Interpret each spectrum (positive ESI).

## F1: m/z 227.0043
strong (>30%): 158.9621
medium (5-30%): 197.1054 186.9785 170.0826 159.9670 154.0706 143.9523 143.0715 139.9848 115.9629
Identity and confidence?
Likely inorganic or metal-containing ion. Estimated probability 0.65. It comes off at 9.2 min.

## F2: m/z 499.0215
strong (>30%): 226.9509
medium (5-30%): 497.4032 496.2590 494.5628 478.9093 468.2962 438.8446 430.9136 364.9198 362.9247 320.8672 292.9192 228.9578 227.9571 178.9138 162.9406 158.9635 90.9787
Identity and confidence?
Likely inorganic or metal-containing ion. Estimated probability 0.65. It comes off at 10.1 min.

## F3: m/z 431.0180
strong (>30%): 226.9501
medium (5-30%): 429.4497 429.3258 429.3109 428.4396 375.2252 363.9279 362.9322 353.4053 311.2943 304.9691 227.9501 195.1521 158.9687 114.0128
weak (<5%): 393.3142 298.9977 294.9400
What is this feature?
Likely inorganic or metal-containing ion. Estimated probability 0.80. It comes off at 9.3 min.

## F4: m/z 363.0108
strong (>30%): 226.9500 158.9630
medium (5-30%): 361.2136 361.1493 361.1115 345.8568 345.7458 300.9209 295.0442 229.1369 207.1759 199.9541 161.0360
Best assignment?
Likely inorganic or metal-containing ion. Estimated probability 0.80. It comes off at 10.1 min.

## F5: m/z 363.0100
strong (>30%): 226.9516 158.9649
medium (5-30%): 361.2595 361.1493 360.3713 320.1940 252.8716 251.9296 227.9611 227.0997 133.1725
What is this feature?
Likely inorganic or metal-containing ion. A better scan would help confirm this. Estimated probability 0.78. It comes off at 10.1 min.

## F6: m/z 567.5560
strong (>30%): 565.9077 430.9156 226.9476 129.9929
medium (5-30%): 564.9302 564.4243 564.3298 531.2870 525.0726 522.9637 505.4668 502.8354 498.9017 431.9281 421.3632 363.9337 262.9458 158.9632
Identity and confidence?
Likely inorganic or metal-containing ion. Estimated probability 0.65. It comes off at 9.1 min.

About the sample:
Study organism: Homo sapiens
Instrument: maXis
Study: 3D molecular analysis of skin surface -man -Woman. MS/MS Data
